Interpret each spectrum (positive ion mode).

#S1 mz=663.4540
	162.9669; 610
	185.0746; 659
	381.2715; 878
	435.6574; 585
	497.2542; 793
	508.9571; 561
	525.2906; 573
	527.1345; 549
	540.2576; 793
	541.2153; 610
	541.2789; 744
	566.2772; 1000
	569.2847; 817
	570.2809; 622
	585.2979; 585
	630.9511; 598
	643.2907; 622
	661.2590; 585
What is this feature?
Ion formula probably C40H64NaO6+. This scan alone may not settle the call. Eluted at 215 s.

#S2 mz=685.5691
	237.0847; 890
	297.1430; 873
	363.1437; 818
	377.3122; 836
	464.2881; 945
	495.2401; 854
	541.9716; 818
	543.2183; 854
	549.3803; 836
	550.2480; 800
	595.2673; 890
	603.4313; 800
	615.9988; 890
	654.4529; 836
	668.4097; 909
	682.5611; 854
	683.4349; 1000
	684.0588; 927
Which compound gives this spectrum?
Ion formula probably C44H74N2NaO2+. This ion alone may not settle the call. Eluted at 487 s.

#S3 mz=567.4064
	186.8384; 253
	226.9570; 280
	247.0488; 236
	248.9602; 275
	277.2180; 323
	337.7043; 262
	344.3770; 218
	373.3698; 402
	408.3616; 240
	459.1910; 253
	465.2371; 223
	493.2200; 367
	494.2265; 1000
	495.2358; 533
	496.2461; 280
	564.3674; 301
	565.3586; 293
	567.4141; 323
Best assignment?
Ion formula probably C36H55O5+. This spectrum alone may not be enough to confirm it. Eluted at 542 s.

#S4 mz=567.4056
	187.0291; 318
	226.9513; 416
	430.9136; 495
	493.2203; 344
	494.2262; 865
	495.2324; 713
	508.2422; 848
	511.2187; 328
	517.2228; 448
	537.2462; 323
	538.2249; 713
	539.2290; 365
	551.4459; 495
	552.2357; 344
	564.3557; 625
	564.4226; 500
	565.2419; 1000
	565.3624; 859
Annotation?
Ion formula probably C36H55O5+. This spectrum alone may not be enough to confirm it. Eluted at 559 s.

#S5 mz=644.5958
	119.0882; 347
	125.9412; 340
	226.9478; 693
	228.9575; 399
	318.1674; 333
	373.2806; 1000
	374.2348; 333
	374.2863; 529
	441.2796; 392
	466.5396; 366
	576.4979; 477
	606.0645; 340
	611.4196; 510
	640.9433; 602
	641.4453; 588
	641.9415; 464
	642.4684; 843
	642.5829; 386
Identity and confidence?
Ion formula probably C40H79NNaO3+. This ion alone may not settle the call. Eluted at 745 s.

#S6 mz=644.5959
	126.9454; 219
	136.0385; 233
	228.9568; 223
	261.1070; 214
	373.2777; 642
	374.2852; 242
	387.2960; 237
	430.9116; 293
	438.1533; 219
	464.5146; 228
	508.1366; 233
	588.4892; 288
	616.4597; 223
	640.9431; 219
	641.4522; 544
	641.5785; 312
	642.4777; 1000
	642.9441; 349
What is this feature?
Ion formula probably C40H79NNaO3+. This ion alone may not settle the call. Eluted at 746 s.

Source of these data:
Sample origin: Cyanobacteria
Acquired on: maXis
Preparation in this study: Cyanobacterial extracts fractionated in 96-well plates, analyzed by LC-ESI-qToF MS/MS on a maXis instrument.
Method: LC-ESI-qToF MS/MS, maXis
Title: Cyanobacteria
